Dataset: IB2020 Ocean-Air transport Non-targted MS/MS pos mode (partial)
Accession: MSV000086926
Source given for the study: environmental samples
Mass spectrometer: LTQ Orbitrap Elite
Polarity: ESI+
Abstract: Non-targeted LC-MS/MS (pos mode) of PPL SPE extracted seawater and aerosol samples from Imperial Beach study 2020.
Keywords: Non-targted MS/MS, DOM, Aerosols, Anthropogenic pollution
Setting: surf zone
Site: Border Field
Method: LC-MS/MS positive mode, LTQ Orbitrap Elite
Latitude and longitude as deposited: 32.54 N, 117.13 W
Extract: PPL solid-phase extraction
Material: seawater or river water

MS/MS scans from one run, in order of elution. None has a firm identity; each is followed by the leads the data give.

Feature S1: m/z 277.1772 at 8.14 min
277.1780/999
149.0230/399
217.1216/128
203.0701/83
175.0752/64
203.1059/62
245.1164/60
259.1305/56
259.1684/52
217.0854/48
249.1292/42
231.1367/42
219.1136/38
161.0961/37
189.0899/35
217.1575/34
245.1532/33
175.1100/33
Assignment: The ion is C15H26NaO3+. This ion alone may not settle the call.

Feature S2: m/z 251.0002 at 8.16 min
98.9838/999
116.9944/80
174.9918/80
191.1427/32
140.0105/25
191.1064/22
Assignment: Likely formula C6H13Cl2O4P ([M+H]+, ion C6H14Cl2O4P+). Class: Organic phosphoric acids and derivatives.
Structure candidates for C6H13Cl2O4P [M+H]+, most likely first: Bis-(1-chloro-2-propyl) phosphate, CC(CCl)OP(=O)(O)OC(C)CCl 46%; other 54%

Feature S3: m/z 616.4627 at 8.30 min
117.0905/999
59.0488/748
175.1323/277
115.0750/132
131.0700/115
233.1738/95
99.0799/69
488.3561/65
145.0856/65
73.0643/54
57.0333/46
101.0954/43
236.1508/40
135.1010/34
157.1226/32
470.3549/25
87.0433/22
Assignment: Likely PPG (10), CC(O)COC(C)COC(C)COC(C)COC(C)COC(C)COC(C)COC(C)COC(C)COC(C)CO (C30H62O11, [M+NH4]+). Class: Organooxygen compounds.
Peaks: 57.0333: C3H5O+; 59.0488: C3H7O+; 73.0643: C4H9O+; 99.0799: C6H11O+; 101.0954: C6H13O+; 115.0750: C6H11O2+; 117.0905: C6H13O2+; 131.0700: C6H11O3+; 145.0856: C7H13O3+; 175.1323: C9H19O3+; 233.1738: C12H25O4+
Structure candidates for C30H62O11 [M+NH4]+, most likely first: PPG (10), CC(O)COC(C)COC(C)COC(C)COC(C)COC(C)COC(C)COC(C)COC(C)COC(C)CO 79%; CC(O)COC(C)COC(C)COC(C)COC(C)COCC(C)OCC(C)OCC(C)OCC(C)OCC(C)O 6%; other 15%

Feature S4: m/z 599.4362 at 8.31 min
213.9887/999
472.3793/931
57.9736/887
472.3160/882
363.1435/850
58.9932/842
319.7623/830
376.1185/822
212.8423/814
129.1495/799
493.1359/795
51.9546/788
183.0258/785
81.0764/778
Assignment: The ion is C30H63O11+. A better scan would help confirm this.

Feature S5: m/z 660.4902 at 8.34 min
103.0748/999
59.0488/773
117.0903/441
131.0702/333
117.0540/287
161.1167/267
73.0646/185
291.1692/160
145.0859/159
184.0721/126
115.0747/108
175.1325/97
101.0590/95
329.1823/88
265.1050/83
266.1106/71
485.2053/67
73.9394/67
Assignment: Likely formula C32H66O12 ([M+NH4]+, ion C32H70NO12+). A better scan would help confirm this.
Peaks: 59.0488: C3H7O+; 73.0646: C4H9O+; 101.0590: C5H9O2+; 103.0748: C5H11O2+; 115.0747: C6H11O2+; 117.0540: C5H9O3+; 117.0903: C6H13O2+; 131.0702: C6H11O3+; 145.0859: C7H13O3+; 161.1167: C8H17O3+; 175.1325: C9H19O3+; 184.0721: C9H12O4+•

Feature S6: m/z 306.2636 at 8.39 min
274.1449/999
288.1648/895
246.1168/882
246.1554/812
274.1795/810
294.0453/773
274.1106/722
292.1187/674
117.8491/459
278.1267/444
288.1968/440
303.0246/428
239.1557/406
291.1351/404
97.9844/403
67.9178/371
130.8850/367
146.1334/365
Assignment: Tentative composition C16H36NO4+. This ion alone may not settle the call.

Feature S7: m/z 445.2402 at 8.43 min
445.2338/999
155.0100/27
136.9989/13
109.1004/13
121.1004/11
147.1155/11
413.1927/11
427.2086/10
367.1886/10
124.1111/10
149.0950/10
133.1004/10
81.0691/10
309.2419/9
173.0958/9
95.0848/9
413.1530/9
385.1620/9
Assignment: Low-mass fragments fit 133.1004 C10H13+, 121.1004 C9H13+, 109.1004 C8H13+, 95.0848 C7H11+, 81.0691 C6H9+. No formula scored well. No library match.

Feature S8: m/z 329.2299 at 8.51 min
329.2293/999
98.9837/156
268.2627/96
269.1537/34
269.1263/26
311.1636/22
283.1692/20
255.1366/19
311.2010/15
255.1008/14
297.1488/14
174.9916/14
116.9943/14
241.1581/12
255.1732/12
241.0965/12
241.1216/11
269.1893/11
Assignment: The ion is C16H34NaO5+. This ion alone may not settle the call.

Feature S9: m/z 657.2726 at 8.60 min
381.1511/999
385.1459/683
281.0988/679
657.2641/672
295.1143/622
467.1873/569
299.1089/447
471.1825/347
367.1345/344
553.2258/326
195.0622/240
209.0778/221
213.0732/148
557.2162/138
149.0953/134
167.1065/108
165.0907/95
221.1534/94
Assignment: Low-mass fragments fit 167.1065 C10H15O2+, 165.0907 C10H13O2+, 149.0953 C10H13O+. No formula scored well. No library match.

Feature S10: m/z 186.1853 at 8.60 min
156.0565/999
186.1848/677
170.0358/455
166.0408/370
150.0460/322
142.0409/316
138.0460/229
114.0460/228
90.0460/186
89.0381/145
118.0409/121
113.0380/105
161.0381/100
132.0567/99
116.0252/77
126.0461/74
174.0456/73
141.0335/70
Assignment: No formula scored well. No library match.

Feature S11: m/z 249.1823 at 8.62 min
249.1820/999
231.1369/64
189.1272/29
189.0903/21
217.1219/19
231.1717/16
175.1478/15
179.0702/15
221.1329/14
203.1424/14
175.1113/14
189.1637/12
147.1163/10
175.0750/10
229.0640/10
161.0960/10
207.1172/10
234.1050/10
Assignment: The ion is C14H26NaO2+. This ion alone may not settle the call.

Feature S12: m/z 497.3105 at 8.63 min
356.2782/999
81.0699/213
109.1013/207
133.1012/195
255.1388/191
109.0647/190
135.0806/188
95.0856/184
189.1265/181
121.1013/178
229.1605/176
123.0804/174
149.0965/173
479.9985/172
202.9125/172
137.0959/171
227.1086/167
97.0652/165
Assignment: Tentative composition C27H45O8+.
Peaks: 81.0699: C6H9+; 95.0856: C7H11+; 97.0652: C6H9O+; 109.0647: C7H9O+; 109.1013: C8H13+; 121.1013: C9H13+; 123.0804: C8H11O+; 133.1012: C10H13+; 135.0806: C9H11O+; 137.0959: C9H13O+; 149.0965: C10H13O+; 189.1265: C13H17O+

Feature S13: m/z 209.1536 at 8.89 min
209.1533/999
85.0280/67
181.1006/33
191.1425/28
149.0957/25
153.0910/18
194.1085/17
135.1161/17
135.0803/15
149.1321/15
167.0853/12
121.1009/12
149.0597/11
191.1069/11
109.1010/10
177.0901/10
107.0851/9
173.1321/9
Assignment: Likely formula C13H20O2 ([M+H]+, ion C13H21O2+).
Peaks: 85.0280: C4H5O2+ (C9H16 lost); 107.0851: C8H11+ (C5H10O2 lost); 109.1010: C8H13+ (C5H8O2 lost); 121.1009: C9H13+ (C4H8O2 lost); 135.0803: C9H11O+ (C4H10O lost); 135.1161: C10H15+ (C3H6O2 lost); 149.0957: C10H13O+ (C3H8O lost); 149.1321: C11H17+ (C2H4O2 lost); 153.0910: C9H13O2+ (C4H8 lost); 173.1321: C13H17+ (2 H2O lost); 191.1425: C13H19O+ (H2O lost); 209.1533: C13H21O2+ precursor

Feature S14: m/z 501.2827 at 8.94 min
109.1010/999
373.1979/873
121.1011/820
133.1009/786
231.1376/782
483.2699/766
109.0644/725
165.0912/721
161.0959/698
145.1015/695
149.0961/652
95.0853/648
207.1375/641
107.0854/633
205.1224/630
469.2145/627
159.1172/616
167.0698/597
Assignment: Tentative composition C27H42NaO7+. A better scan would help confirm this.
Peaks: 95.0853: C7H11+; 107.0854: C8H11+; 109.0644: C7H9O+; 109.1010: C8H13+; 121.1011: C9H13+; 133.1009: C10H13+; 145.1015: C11H13+; 149.0961: C10H13O+; 159.1172: C12H15+; 161.0959: C11H13O+; 165.0912: C10H13O2+; 167.0698: C9H11O3+; 205.1224: C13H17O2+; 207.1375: C13H19O2+; 231.1376: C15H19O2+; 373.1979: C20H30NaO5+ (C7H12O2 lost); 483.2699: C27H40NaO6+ (H2O lost)

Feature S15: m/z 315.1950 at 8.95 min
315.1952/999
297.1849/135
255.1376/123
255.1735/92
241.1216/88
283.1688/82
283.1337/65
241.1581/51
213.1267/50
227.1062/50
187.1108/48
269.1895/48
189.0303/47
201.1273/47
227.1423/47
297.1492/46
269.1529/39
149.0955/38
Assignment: The ion is C20H27O3+.
Peaks: 149.0955: C10H13O+ (C10H14O2 lost); 187.1108: C13H15O+ (C7H12O2 lost); 201.1273: C14H17O+ (C6H10O2 lost); 213.1267: C15H17O+ (C5H10O2 lost); 227.1062: C15H15O2+ (C5H12O lost); 227.1423: C16H19O+ (C4H8O2 lost); 241.1216: C16H17O2+ (C4H10O lost); 241.1581: C17H21O+ (C3H6O2 lost); 255.1376: C17H19O2+ (C3H8O lost); 255.1735: C18H23O+ (C2H4O2 lost); 269.1529: C18H21O2+ (C2H6O lost); 269.1895: C19H25O+ (CH2O2 lost); 283.1688: C19H23O2+ (CH4O lost); 315.1952: C20H27O3+ precursor

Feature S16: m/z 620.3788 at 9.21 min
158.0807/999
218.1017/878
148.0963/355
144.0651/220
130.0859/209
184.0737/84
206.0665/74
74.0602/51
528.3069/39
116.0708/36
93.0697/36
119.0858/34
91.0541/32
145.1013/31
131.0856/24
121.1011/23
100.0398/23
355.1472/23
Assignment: Low-mass fragments fit 158.0807 C7H12NO3+, 148.0963 C6H14NO3+, 144.0651 C6H10NO3+, 130.0859 C6H12NO2+, 74.0602 C3H8NO+. No formula scored well. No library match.

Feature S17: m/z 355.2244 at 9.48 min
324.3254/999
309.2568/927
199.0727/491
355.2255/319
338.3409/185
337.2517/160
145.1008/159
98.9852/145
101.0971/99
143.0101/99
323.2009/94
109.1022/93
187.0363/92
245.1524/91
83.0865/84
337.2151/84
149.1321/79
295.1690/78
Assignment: Tentative composition C23H31O3+.

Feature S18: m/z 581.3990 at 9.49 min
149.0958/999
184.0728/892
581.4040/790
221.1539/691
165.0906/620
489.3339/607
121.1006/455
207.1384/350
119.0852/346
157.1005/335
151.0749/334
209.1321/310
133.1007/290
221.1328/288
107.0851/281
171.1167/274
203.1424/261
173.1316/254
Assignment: Low-mass fragments fit 173.1316 C13H17+, 171.1167 C13H15+, 165.0906 C10H13O2+, 157.1005 C12H13+, 151.0749 C9H11O2+, 149.0958 C10H13O+, 133.1007 C10H13+, 121.1006 C9H13+, 119.0852 C9H11+, 107.0851 C8H11+. No formula scored well. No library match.

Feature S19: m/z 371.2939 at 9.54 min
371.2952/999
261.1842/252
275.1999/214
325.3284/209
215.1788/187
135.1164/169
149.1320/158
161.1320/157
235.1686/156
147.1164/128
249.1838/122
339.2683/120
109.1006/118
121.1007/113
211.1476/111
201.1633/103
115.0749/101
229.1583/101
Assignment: Likely Methyl Deoxycholate, COC(=O)CCC(C)C1CCC2C3CCC4CC(O)CCC4(C)C3CC(O)C12C or a close isomer (C25H42O4, [M+H-2H2O]+). Class: Steroids and steroid derivatives.
Peaks: 109.1006: C8H13+; 115.0749: C6H11O2+; 121.1007: C9H13+; 135.1164: C10H15+; 147.1164: C11H15+; 149.1320: C11H17+; 161.1320: C12H17+; 201.1633: C15H21+ (C10H18O2 lost); 211.1476: C16H19+ (C9H20O2 lost); 215.1788: C16H23+ (C9H16O2 lost); 229.1583: C16H21O+ (C9H18O lost); 235.1686: C15H23O2+ (C10H16 lost); 249.1838: C16H25O2+ (C9H14 lost); 261.1842: C17H25O2+ (C8H14 lost); 275.1999: C18H27O2+ (C7H12 lost); 371.2952: C25H39O2+ precursor
Structure candidates for C25H42O4 [M+H-2H2O]+, most likely first: Methyl Deoxycholate, COC(=O)CCC(C)C1CCC2C3CCC4CC(O)CCC4(C)C3CC(O)C12C 23%; other 77%

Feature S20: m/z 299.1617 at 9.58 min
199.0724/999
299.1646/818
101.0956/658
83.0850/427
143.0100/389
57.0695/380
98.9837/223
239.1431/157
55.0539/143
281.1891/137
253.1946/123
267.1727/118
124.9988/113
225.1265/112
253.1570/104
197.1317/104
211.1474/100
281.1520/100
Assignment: Tentative formulas, best first: C12H28O6P+ 0.89. If right, neutral C12H27O6P, [M+H]+. Assuming C12H28O6P+: fragment formulas: 199.0724 C6H16O5P+, 143.0100 C2H8O5P+, 124.9988 C2H6O4P+, 101.0956 C6H13O+, 98.9837 H4O4P+, 83.0850 C6H11+, 57.0695 C4H9+, 55.0539 C4H7+. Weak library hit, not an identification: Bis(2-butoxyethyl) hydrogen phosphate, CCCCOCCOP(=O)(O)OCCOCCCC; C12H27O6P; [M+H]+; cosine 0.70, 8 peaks.

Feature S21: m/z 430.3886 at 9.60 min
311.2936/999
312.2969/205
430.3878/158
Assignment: Tentative composition C25H52NO4+.
Peaks: 311.2936: C20H39O2+ (C5H13NO2 lost); 430.3878: C25H52NO4+ precursor
Structure candidates, most likely first: bis(2-hydroxyethyl)-methyl-(2-octadecanoyloxyethyl)azanium, CCCCCCCCCCCCCCCCCC(=O)OCC[N+](C)(CCO)CCO as [M]+ 23%; 2-(2-prop-2-enoxyethoxy)ethyl octadecanoate, C=CCOCCOCCOC(=O)CCCCCCCCCCCCCCCCC as [M+NH4]+ 7%; other 70%

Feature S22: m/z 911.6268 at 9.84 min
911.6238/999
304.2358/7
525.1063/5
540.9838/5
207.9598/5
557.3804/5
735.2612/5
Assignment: The ion is C45H92NaO16+. This ion alone may not settle the call.

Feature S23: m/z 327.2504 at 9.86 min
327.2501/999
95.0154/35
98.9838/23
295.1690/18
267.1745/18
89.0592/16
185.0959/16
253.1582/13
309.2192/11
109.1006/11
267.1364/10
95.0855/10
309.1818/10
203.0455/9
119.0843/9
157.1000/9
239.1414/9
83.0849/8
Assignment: The ion is C17H36NaO4+. This ion alone may not settle the call.

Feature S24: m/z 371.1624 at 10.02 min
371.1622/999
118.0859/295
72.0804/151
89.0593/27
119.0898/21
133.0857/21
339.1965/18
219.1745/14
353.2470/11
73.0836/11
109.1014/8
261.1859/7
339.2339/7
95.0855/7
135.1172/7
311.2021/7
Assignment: Low-mass fragments fit 133.0857 C6H13O3+, 118.0859 C5H12NO2+, 89.0593 C4H9O2+, 72.0804 C4H10N+. No formula scored well. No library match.

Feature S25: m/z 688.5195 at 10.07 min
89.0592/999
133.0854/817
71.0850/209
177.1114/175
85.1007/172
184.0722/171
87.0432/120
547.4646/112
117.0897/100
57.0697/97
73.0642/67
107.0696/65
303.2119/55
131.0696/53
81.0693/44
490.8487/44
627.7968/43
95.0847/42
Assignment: Tentatively CCCCCCCCCCCCOCCOCCOCCOCCOCCOCCOCCOCCOCCOCCOCCO or a related isomer (C34H70O12, [M+NH4]+).
Peaks: 57.0697: C4H9+; 71.0850: C5H11+; 73.0642: C4H9O+; 81.0693: C6H9+; 85.1007: C6H13+; 87.0432: C4H7O2+; 89.0592: C4H9O2+; 95.0847: C7H11+; 107.0696: C4H11O3+; 117.0897: C6H13O2+; 131.0696: C6H11O3+; 133.0854: C6H13O3+; 177.1114: C8H17O4+; 184.0722: C9H12O4+•
Structure candidates for C34H70O12 [M+NH4]+, most likely first: CCCCCCCCCCCCOCCOCCOCCOCCOCCOCCOCCOCCOCCOCCOCCO 55%; other 45%
